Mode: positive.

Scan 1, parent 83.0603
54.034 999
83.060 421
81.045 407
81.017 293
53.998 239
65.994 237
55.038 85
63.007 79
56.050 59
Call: Ion C4H7N2+, likely [M+H]+ of C4H6N2; structure open. Observed at 0.0 min.

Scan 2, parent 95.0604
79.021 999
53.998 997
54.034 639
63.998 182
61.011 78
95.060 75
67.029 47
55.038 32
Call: Best ion formula, uncertain: C5H7N2+. The call may need more than this one scan. Much of the strong signal is not assigned to this ion. Observed at 0.0 min.

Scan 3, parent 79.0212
79.021 999 C2H7OS+ precursor
63.998 676
61.011 220 C2H5S+ (loss of H2O)
62.019 55
62.990 25
59.069 22
Call: C2H6OS, seen as [M+H]+; assigned to Dimethyl sulfoxide, C[S+](C)[O-]. Confidence 0.91. Observed at 0.0 min.
Chance of each structure for C2H6OS [M+H]+: Dimethyl sulfoxide, C[S+](C)[O-] (91%); something else (9%)

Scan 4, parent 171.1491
72.044 999 C3H6NO+ (loss of C6H13N)
125.107 361 C7H13N2+ (loss of C2H6O)
55.055 350 C4H7+
83.086 242 C6H11+ (loss of C3H8N2O)
89.071 199 C3H9N2O+ (loss of C6H10)
108.081 37
73.048 25
67.054 24
Call: [M+H]+ of C9H18N2O; best candidate, uncertain: 3-Cyclohexyl-1,1-dimethylurea, CN(C)C(=O)NC1CCCCC1. Confidence 0.51. Observed at 0.0 min.
Chance of each structure for C9H18N2O [M+H]+: 3-Cyclohexyl-1,1-dimethylurea, CN(C)C(=O)NC1CCCCC1 (51%); something else (49%)

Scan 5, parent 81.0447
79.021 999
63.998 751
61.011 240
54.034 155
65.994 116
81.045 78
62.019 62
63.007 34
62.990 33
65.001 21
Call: Best ion formula, uncertain: C4H5N2+. The call may need more than this one scan. Much of the strong signal is not assigned to this ion. Observed at 0.0 min.

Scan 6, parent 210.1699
59.049 999 C3H7O+
72.081 183
123.011 171
58.065 141
98.984 120
90.091 99
128.954 53
57.070 52 C4H9+
88.076 47
105.034 45
57.034 45 C3H5O+
168.069 38
60.053 36
58.074 26
Call: Ion C9H24NO4+, likely [M+NH4]+ of C9H20O4; structure open. Confidence 0.82. Observed at 0.1 min.

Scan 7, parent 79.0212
79.021 999 C2H7OS+ precursor
63.998 694
61.011 221 C2H5S+ (loss of H2O)
62.019 51
62.990 27
Call: Likely Dimethyl sulfoxide, C[S+](C)[O-] or a close isomer (C2H6OS, [M+H]+). Confidence 0.87. Observed at 0.9 min.
Chance of each structure for C2H6OS [M+H]+: Dimethyl sulfoxide, C[S+](C)[O-] (45%); something else (55%)

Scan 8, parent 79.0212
79.021 999 C2H7OS+ precursor
63.998 748
61.011 222 C2H5S+ (loss of H2O)
62.019 59
62.990 27
Call: Likely Dimethyl sulfoxide, C[S+](C)[O-] or a close isomer (C2H6OS, [M+H]+). Confidence 0.87. Observed at 1.6 min.
Chance of each structure for C2H6OS [M+H]+: Dimethyl sulfoxide, C[S+](C)[O-] (45%); something else (55%)

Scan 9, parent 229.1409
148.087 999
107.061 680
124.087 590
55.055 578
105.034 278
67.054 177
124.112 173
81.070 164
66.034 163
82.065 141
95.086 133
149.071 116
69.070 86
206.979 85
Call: Ion formula C10H22NaO4+; adduct and structure open. Another ion of the same compound would help confirm this. Observed at 1.7 min.

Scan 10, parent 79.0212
79.021 999 C2H7OS+ precursor
63.998 730
61.011 221 C2H5S+ (loss of H2O)
62.019 50
62.990 28
Call: Likely Dimethyl sulfoxide, C[S+](C)[O-] or a close isomer (C2H6OS, [M+H]+). Confidence 0.78. Observed at 2.3 min.
Chance of each structure for C2H6OS [M+H]+: Dimethyl sulfoxide, C[S+](C)[O-] (39%); something else (61%)

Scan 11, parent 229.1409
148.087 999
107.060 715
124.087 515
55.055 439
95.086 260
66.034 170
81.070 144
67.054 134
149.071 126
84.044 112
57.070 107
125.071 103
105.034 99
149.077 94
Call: Ion formula C10H22NaO4+; adduct and structure open. Another ion of the same compound would help confirm this. Observed at 2.6 min.

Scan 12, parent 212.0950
72.081 999 C4H10N+
123.011 890 C3H7O3S+ (loss of C4H11NO)
58.065 808 C3H8N+
90.091 531 C4H12NO+
59.049 298 C3H7O+
88.076 282 C4H10NO+
212.095 270 C7H18NO4S+ precursor
168.069 261 C5H14NO3S+ (loss of C2H4O)
141.022 126 C3H9O4S+ (loss of C4H9N)
70.065 84 C4H8N+
53.003 71 C3HO+
128.953 60
86.096 51 C5H12N+
73.084 45
Call: Ion formula C7H18NO4S+; adduct and structure open. Class: Organic sulfonic acids and derivatives. Confidence 1.00. Observed at 2.9 min.
Chance of each structure for C7H17NO4S [M+H]+: C[N+](C)(CCO)CCCS(=O)(=O)[O-] (30%); something else (70%)

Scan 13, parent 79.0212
79.021 999 C2H7OS+ precursor
63.998 687
61.011 227 C2H5S+ (loss of H2O)
62.019 56
62.990 29 CH3OS+ (loss of CH4)
Call: Likely Dimethyl sulfoxide, C[S+](C)[O-] or a close isomer (C2H6OS, [M+H]+). Confidence 0.78. Observed at 3.2 min.
Chance of each structure for C2H6OS [M+H]+: Dimethyl sulfoxide, C[S+](C)[O-] (39%); something else (61%)

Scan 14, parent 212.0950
72.081 999 C4H10N+
58.065 846 C3H8N+
123.011 843 C3H7O3S+ (loss of C4H11NO)
90.091 491 C4H12NO+
59.049 283 C3H7O+
88.076 275 C4H10NO+
212.095 248 C7H18NO4S+ precursor
168.069 245 C5H14NO3S+ (loss of C2H4O)
141.022 125 C3H9O4S+ (loss of C4H9N)
70.065 85 C4H8N+
53.003 54 C3HO+
86.096 54 C5H12N+
73.084 53
166.054 37
Call: Ion formula C7H18NO4S+; adduct and structure open. Class: Organic sulfonic acids and derivatives. Confidence 1.00. Observed at 3.2 min.
Chance of each structure for C7H17NO4S [M+H]+: C[N+](C)(CCO)CCCS(=O)(=O)[O-] (30%); something else (70%)

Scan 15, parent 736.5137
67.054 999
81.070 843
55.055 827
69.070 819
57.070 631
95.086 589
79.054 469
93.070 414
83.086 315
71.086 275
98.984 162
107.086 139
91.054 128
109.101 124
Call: Low-mass fragments fit 109.101 C8H13+, 107.086 C8H11+, 95.086 C7H11+, 93.070 C7H9+, 91.054 C7H7+, 83.086 C6H11+, 81.070 C6H9+, 79.054 C6H7+, 71.086 C5H11+, 69.070 C5H9+, 67.054 C5H7+, 57.070 C4H9+, 55.055 C4H7+. Formula candidates: C45H70NO7+ (96% of fragment height); C38H75NO10P+ (100% of fragment height). Observed at 3.3 min.

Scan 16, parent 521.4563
67.054 999 C5H7+
57.070 951 C4H9+
81.070 767 C6H9+
55.055 763 C4H7+
69.070 678 C5H9+
95.086 643 C7H11+
79.054 418 C6H7+
71.086 408 C5H11+
93.070 281 C7H9+
83.086 200 C6H11+
53.003 132 C3HO+
109.101 122 C8H13+
91.054 100 C7H7+
107.086 74 C8H11+
Call: Ion C33H61O4+, likely [M+H-H2O]+ of C33H62O5; structure open. Class: Glycerolipids. Confidence 0.90. Observed at 3.3 min.

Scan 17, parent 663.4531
57.070 999 C4H9+
327.078 882 C18H16O4P+
251.047 407 C12H12O4P+
91.054 282 C7H7+
233.036 264 C12H10O3P+
153.070 174 C12H9+
147.117 170 C11H15+
328.081 155
105.070 81 C8H9+
152.062 76
119.086 52 C9H11+
252.050 46
117.070 43 C9H9+
228.093 42
Call: [M+H]+ of C42H63O4P; best candidate, uncertain: Tris(2,4-di-tert-butylphenyl)phosphate, CC(C)(C)c1ccc(OP(=O)(Oc2ccc(C(C)(C)C)cc2C(C)(C)C)Oc2ccc(C(C)(C)C)cc2C(C)(C)C)c(C(C)(C)C)c1. Class: Organic phosphoric acids and derivatives. Confidence 0.65. Observed at 3.5 min.
Chance of each structure for C42H63O4P [M+H]+: Tris(2,4-di-tert-butylphenyl)phosphate, CC(C)(C)c1ccc(OP(=O)(Oc2ccc(C(C)(C)C)cc2C(C)(C)C)Oc2ccc(C(C)(C)C)cc2C(C)(C)C)c(C(C)(C)C)c1 (65%); tris(3,5-ditert-butylphenyl) phosphate, CC(C)(C)c1cc(OP(=O)(Oc2cc(C(C)(C)C)cc(C(C)(C)C)c2)Oc2cc(C(C)(C)C)cc(C(C)(C)C)c2)cc(C(C)(C)C)c1 (4%); tris[2-(2,4,4-trimethylpentan-2-yl)phenyl] phosphate, CC(C)(C)CC(C)(C)c1ccccc1OP(=O)(Oc1ccccc1C(C)(C)CC(C)(C)C)Oc1ccccc1C(C)(C)CC(C)(C)C (3%); tris(3,4-ditert-butylphenyl) phosphate, CC(C)(C)c1ccc(OP(=O)(Oc2ccc(C(C)(C)C)c(C(C)(C)C)c2)Oc2ccc(C(C)(C)C)c(C(C)(C)C)c2)cc1C(C)(C)C (3%); something else (25%)

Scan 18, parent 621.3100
57.070 999 C4H9+
223.052 431 C11H12O3P+
147.117 412 C11H15+
147.021 412 C5H8O3P+
91.054 345 C7H7+
141.070 339 C11H9+
83.049 339 C5H7O+
128.062 211 C10H8+•
159.081 201 C11H11O+
105.070 185 C8H9+
187.031 167
119.086 158 C9H11+
117.070 156 C9H9+
131.086 151 C10H11+
Call: [M+H]+ of C33H50O7P2; a weak lead is CC(C)(C)c1ccc(OP2OCC3(CO2)COP(=O)(Oc2ccc(C(C)(C)C)cc2C(C)(C)C)OC3)c(C(C)(C)C)c1 or something close to it. Confidence 0.50. Observed at 3.6 min.
Chance of each structure for C33H50O7P2 [M+H]+: CC(C)(C)c1ccc(OP2OCC3(CO2)COP(=O)(Oc2ccc(C(C)(C)C)cc2C(C)(C)C)OC3)c(C(C)(C)C)c1 (17%); CC(C)(C)c1ccc(OP2(=O)OCC3(CO2)COP(=O)(c2ccc(C(C)(C)C)cc2C(C)(C)C)OC3)c(C(C)(C)C)c1 (in silico) (3%); something else (80%)

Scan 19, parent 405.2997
149.024 999 C8H5O3+
57.070 666 C4H9+
175.016 440
71.086 375 C5H11+
121.029 233 C7H5O2+
65.039 86 C5H5+
150.027 67
53.039 65 C4H5+
91.054 53 C7H7+
53.003 51 C3HO+
85.101 41 C6H13+
83.049 35
58.074 28
71.049 27
Call: Ion C25H41O4+, likely [M+H]+ of C25H40O4; structure open. Class: Benzene and substituted derivatives. Confidence 0.93. Observed at 3.6 min.
Chance of each structure for C25H40O4 [M+H]+: 1-O-heptyl 2-O-(8-methylnonyl) benzene-1,2-dicarboxylate, CCCCCCCOC(=O)c1ccccc1C(=O)OCCCCCCCC(C)C (20%); CC(C)CCCCCCCOC(=O)c1ccccc1C(=O)OCCCCC(C)C (in silico) (10%); CC(C)CCCCCCOC(=O)c1ccccc1C(=O)OCCCCCC(C)C (5%); CCCCCCCCCCOC(=O)c1ccccc1C(=O)OC(C(C)C)C(C)C (4%); something else (61%)

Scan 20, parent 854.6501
149.023 999 C8H5O3+
71.086 405 C5H11+
121.029 163 C7H5O2+
85.101 109 C6H13+
150.027 72
65.039 71 C5H5+
Call: [2M+NH4]+ of C26H42O4; a weak lead is Diisononyl phthalate, CC(C)CCCCCCOC(=O)c1ccccc1C(=O)OCCCCCCC(C)C or something close to it. Class: Benzene and substituted derivatives. Another ion of the same compound would help confirm this. Confidence 0.55. Observed at 3.7 min.

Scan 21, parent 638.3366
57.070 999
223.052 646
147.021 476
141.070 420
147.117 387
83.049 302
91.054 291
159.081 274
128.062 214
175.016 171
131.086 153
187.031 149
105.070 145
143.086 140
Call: Low-mass fragments fit 147.117 C11H15+, 143.086 C11H11+, 141.070 C11H9+, 131.086 C10H11+, 105.070 C8H9+, 91.054 C7H7+, 83.049 C5H7O+, 57.070 C4H9+. Often a marker: 91.054 (benzyl or tropylium); isomers are possible. Formula candidates: C33H54NO7P2+ (100% of fragment height). Observed at 3.7 min.

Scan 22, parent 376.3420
57.070 999 C4H9+
71.086 481 C5H11+
67.054 317 C5H7+
95.086 308 C7H11+
81.070 258 C6H9+
55.055 195 C4H7+
119.016 177
69.070 151 C5H9+
105.001 144
55.018 137 C3H3O+
77.006 128
85.101 128 C6H13+
129.018 122
73.028 95 C3H5O2+
Call: A weak lead: MG 18:0, C21H42O4, [M+NH4]+. Confidence 0.51. Observed at 3.7 min.

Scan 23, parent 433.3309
149.023 999 C8H5O3+
57.070 502 C4H9+
71.086 353 C5H11+
121.029 211 C7H5O2+
119.086 119 C9H11+
85.101 94 C6H13+
107.086 90 C8H11+
65.039 80 C5H5+
150.027 80
53.003 66 C3HO+
91.054 47 C7H7+
55.055 35
67.054 27
98.984 20
Call: Ion C27H45O4+, likely [M+H]+ of C27H44O4; structure open. Class: Benzene and substituted derivatives. Confidence 0.96. Observed at 3.7 min.
Chance of each structure for C27H44O4 [M+H]+: CC(C)CCCCCCCCOC(=O)c1ccccc1C(=O)OCCCCCC(C)C (17%); CC(C)CCCCCCCOC(=O)c1ccccc1C(=O)OCCCCCCC(C)C (14%); 2-O-decyl 1-O-nonyl benzene-1,2-dicarboxylate, CCCCCCCCCCOC(=O)c1ccccc1C(=O)OCCCCCCCCC (10%); 2-O-(8-methylnonyl) 1-O-nonyl benzene-1,2-dicarboxylate, CCCCCCCCCOC(=O)c1ccccc1C(=O)OCCCCCCCC(C)C (5%); something else (54%)

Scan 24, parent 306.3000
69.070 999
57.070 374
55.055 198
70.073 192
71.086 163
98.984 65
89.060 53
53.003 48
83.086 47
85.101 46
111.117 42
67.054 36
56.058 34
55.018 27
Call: Low-mass fragments fit 89.060 C4H9O2+, 71.086 C5H11+, 69.070 C5H9+, 57.070 C4H9+, 55.055 C4H7+. Observed at 3.8 min.

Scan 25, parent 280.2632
149.023 999
69.070 374 C5H9+
55.055 342 C4H7+
57.070 302 C4H9+
121.028 266
67.054 172 C5H7+
81.070 152 C6H9+
83.086 144 C6H11+
150.027 117
95.086 112 C7H11+
65.039 96 C5H5+
93.070 87 C7H9+
79.054 79 C6H7+
71.086 61 C5H11+
Call: Ion formula C18H34NO+; adduct and structure open. Confidence 0.96. Observed at 3.8 min.

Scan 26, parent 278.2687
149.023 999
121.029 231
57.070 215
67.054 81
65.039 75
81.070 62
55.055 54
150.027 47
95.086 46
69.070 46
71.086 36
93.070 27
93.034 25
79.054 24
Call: Best ion formula, uncertain: C15H36NO3+. Another ion of the same compound would help confirm this. Observed at 3.9 min.

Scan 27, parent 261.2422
57.070 999 C4H9+
71.086 253 C5H11+
93.057 213
91.054 165
95.086 146 C7H11+
69.070 142 C5H9+
81.070 135 C6H9+
55.055 126 C4H7+
67.054 118 C5H7+
89.060 95
105.070 93
106.065 87
79.054 86 C6H7+
53.003 78
Call: Ion C15H33O3+, likely [M+H]+ of C15H32O3; structure open. Confidence 0.71. Observed at 3.9 min.

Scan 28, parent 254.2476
57.070 999 C4H9+
55.055 954 C4H7+
69.070 884 C5H9+
67.054 387 C5H7+
83.086 382 C6H11+
88.076 381 C4H10NO+
81.070 353 C6H9+
95.086 295 C7H11+
93.070 242 C7H9+
98.984 242
79.054 231 C6H7+
71.086 202 C5H11+
74.060 157 C3H8NO+
107.086 156 C8H11+
Call: A weak lead: FA 16:1 amide, C16H31NO, [M+H]+. Confidence 0.67. Observed at 3.9 min.

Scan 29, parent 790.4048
175.016 999 C6H8O4P+
83.049 193 C5H7O+
71.049 177 C4H7O+
57.070 163 C4H9+
176.019 50
147.117 46 C11H15+
55.055 39
91.054 34
101.060 28
98.984 24
129.070 23
193.026 22
227.047 22
95.049 21
Call: Best ion formula, uncertain: C38H66NO12P2+. Another ion of the same compound would help confirm this. Confidence 0.73. Observed at 3.9 min.

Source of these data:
Organism: Escherichia coli
MS platform: Exactive (Thermo Scientific)
Preparation in this study: Extraction with chloroform:methanol:water (1:3:1) for HILIC (ZIC-pHILIC) or 2:1 chloroform:methanol for lipids (C30 reverse phase); UltiMate 3000 RSLC coupled to Exactive Orbitrap.
Study design: Untargeted LC-MS metabolomics of Escherichia coli treated with eight antibacterial compounds, with blinded analysis to infer modes of action. An untreated control was followed over 4 h to show metabolome drift over time.
Project: MetaboLights MTBLS464 - GNPS Untargeted Metabolomics To Ascertain Antibiotic Modes of Action
